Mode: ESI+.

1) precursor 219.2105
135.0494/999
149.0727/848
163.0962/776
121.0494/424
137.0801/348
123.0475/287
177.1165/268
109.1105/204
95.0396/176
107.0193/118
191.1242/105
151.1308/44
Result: Ion formula C16H27+; adduct and structure open. A better scan would help confirm this. Some main peaks are unassigned, so the spectrum may be mixed. Observed at 1246 s.

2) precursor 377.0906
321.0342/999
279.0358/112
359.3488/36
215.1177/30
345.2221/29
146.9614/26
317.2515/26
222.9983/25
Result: Probably not a sample metabolite as such: calcium adduct ion, CaC17H21O7+. A better scan would help confirm this. Observed at 1249 s.

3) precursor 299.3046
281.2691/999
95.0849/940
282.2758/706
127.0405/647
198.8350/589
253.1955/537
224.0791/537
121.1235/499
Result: Best ion formula, uncertain: C18H39N2O+. Observed at 1257 s.

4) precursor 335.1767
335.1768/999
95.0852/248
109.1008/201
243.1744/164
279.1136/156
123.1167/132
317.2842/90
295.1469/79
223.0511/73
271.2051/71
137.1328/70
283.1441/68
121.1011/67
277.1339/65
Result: Losses from the precursor: C4H8 to 279.1136. Small ions: 137.1328 C10H17+, 123.1167 C9H15+, 121.1011 C9H13+, 109.1008 C8H13+, 95.0852 C7H11+. No confident formula. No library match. Observed at 1267 s.

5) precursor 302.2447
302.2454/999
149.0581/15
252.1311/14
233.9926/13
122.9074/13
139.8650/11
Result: Ion formula C18H33NNaO+; adduct and structure open. This ion alone may not settle the call. Observed at 1270 s.

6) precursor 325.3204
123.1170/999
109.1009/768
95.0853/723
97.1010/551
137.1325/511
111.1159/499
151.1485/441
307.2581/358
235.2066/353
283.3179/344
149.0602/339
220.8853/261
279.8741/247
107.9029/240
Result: Best ion formula, uncertain: C20H41N2O+. Observed at 1274 s.
Peaks: 151.1485: C11H19+; 137.1325: C10H17+; 123.1170: C9H15+; 111.1159: C8H15+; 109.1009: C8H13+; 97.1010: C7H13+; 95.0853: C7H11+

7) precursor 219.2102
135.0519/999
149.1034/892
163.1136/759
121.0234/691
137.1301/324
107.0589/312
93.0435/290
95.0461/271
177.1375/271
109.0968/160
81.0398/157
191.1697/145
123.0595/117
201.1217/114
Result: Ion formula C16H27+; adduct and structure open. A better scan would help confirm this. Some main peaks are unassigned, so the spectrum may be mixed. Observed at 1308 s.

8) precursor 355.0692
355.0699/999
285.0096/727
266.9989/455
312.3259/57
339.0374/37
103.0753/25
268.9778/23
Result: Likely siloxane background ion. Observed at 1314 s.

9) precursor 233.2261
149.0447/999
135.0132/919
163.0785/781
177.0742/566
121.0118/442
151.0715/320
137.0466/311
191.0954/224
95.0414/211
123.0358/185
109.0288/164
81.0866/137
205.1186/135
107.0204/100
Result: Ion formula C17H29+; adduct and structure open. A better scan would help confirm this. Some main peaks are unassigned, so the spectrum may be mixed. Observed at 1334 s.

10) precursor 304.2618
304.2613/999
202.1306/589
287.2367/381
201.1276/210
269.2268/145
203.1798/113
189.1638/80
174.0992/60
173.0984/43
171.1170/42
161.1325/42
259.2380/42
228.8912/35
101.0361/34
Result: Losses from the precursor: NH3 to 287.2367. Small ions: 161.1325 C12H17+. No confident formula. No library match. Observed at 1340 s.

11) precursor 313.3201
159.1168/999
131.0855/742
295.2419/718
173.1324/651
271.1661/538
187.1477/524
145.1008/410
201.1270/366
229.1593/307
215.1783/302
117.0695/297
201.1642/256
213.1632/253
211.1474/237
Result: Best ion formula, uncertain: C19H41N2O+. A better scan would help confirm this. Observed at 1341 s.

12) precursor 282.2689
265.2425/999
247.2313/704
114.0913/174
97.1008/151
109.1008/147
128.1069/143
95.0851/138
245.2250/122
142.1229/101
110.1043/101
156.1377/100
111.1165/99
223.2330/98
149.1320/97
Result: Losses from the precursor: NH3 to 265.2425, H2O + NH3 to 247.2313. No confident formula. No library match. Observed at 1344 s.

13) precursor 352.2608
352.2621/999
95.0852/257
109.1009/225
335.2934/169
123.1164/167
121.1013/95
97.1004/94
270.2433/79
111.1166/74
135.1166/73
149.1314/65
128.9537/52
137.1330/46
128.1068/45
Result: Tentatively the lipid FA 22:5 amide (C22H35NO, [M+Na]+). This ion alone may not settle the call. Observed at 1361 s.
Peaks: 352.2621: C22H35NNaO+ (precursor); 149.1314: C11H17+; 137.1330: C10H17+; 135.1166: C10H15+; 128.1068: C7H14NO+; 123.1164: C9H15+; 121.1013: C9H13+; 111.1166: C8H15+; 109.1009: C8H13+; 97.1004: C7H13+; 95.0852: C7H11+

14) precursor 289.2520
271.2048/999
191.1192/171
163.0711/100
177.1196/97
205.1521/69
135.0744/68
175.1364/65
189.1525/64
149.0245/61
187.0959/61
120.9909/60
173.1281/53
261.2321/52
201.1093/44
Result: Ion formula C20H33O+; adduct and structure open. A better scan would help confirm this. Some main peaks are unassigned, so the spectrum may be mixed. Observed at 1390 s.

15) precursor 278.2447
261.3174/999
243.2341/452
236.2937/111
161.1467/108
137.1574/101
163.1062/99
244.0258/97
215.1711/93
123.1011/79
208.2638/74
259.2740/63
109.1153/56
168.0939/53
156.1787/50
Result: Best ion formula, uncertain: C16H33NNaO+. This ion alone may not settle the call. Some main peaks are unassigned, so the spectrum may be mixed. Observed at 1425 s.

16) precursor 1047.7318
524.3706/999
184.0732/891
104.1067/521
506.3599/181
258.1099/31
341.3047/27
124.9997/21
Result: Ion formula C52H109N2O14P2+; adduct and structure open. Likely class: Glycerophospholipids. Observed at 1433 s.
Peaks: 506.3599: C26H53NO6P+; 184.0732: C5H15NO4P+; 104.1067: C5H14NO+

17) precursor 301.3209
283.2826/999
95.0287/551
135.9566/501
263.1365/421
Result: Best ion formula, uncertain: C18H41N2O+. This ion alone may not settle the call. Observed at 1442 s.

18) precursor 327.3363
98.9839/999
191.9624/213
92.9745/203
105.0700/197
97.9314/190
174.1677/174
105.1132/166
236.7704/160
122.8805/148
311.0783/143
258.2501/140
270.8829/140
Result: Small ions: 105.1132 C3H13N4+, 105.0700 C8H9+. No confident formula. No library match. Observed at 1463 s.

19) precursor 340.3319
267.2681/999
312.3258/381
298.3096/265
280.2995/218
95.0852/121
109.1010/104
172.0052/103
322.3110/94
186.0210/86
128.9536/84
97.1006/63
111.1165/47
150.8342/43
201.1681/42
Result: Tentative formulas, best first: C20H42N3O+ 0.78. Top candidate: [M+H]+ of C20H41N3O. Assuming C20H42N3O+: peaks explained: 298.3096 C19H40NO+, 280.2995 C19H38N+, 267.2681 C18H35O+, 111.1165 C8H15+, 109.1010 C8H13+, 97.1006 C7H13+, 95.0852 C7H11+. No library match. Observed at 1478 s.

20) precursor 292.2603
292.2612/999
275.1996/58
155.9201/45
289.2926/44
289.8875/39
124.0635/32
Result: Best ion formula, uncertain: C17H35NNaO+. This ion alone may not settle the call. Observed at 1512 s.

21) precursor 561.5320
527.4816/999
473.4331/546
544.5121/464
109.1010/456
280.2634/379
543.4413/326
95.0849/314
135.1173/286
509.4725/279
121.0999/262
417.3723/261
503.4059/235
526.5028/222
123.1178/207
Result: Best ion formula, uncertain: C36H69N2O2+. A better scan would help confirm this. Observed at 1518 s.

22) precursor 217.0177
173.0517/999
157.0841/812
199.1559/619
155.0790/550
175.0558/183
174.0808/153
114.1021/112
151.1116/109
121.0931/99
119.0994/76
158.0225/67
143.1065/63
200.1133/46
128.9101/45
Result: No confident formula. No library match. Observed at 1520 s.

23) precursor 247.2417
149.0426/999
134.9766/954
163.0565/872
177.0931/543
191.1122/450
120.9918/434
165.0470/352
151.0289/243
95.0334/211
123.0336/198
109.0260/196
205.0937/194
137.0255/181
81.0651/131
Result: Ion formula C18H31+; adduct and structure open. A better scan would help confirm this. Some main peaks are unassigned, so the spectrum may be mixed. Observed at 1522 s.

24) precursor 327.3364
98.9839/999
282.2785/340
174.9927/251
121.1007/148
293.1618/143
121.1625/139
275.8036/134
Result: Ion formula C20H43N2O+; adduct and structure open. A better scan would help confirm this. Observed at 1523 s.

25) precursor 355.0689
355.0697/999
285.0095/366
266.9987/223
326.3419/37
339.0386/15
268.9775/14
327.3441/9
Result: Likely siloxane background ion. Observed at 1524 s.

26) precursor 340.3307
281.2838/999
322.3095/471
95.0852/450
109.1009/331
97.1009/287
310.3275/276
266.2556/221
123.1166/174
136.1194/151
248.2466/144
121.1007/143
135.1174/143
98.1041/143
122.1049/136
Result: Small ions: 135.1174 C10H15+, 123.1166 C9H15+, 121.1007 C9H13+, 109.1009 C8H13+, 97.1009 C7H13+, 95.0852 C7H11+. No confident formula. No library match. Observed at 1543 s.

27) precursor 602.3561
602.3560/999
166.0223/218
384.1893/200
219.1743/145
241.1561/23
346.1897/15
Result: [M+Na]+ of C34H49N3O5, probably Cn1c(=O)n(Cc2cc(C(C)(C)C)c(O)c(C(C)(C)C)c2)c(=O)n(Cc2cc(C(C)(C)C)c(O)c(C(C)(C)C)c2)c1=O. Likely class: Benzene and substituted derivatives. Observed at 1546 s.
Possible structures for C34H49N3O5 [M+Na]+ (probability): 0.77 Cn1c(=O)n(Cc2cc(C(C)(C)C)c(O)c(C(C)(C)C)c2)c(=O)n(Cc2cc(C(C)(C)C)c(O)c(C(C)(C)C)c2)c1=O; 0.23 something else
Peaks: 602.3560: C34H49N3NaO5+ (precursor); 384.1893: C19H27N3NaO4+; 241.1561: C15H22NaO+; 219.1743: C15H23O+ (*Cc1cc(C(C)(C)C)c(O)c(C(C)(C)C)c1); 166.0223: C4H5N3NaO3+

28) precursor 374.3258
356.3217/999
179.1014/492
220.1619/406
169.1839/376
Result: Best ion formula, uncertain: C21H44NO4+. Observed at 1568 s.

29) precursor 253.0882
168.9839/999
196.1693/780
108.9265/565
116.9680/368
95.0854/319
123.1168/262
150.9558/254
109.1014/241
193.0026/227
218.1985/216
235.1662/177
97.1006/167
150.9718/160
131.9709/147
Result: Small ions: 123.1168 C9H15+, 109.1014 C8H13+, 97.1006 C7H13+, 95.0854 C7H11+. No confident formula. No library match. Observed at 1579 s.

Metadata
Organism: Homo sapiens
Acquired on: LTQ Orbitrap Velos
Run details: method: lipidomics, positive mode; material: Calu-3 2B4 cells; treatment: MERS-CoV delta16 mutant infection; time: 18 hours
Data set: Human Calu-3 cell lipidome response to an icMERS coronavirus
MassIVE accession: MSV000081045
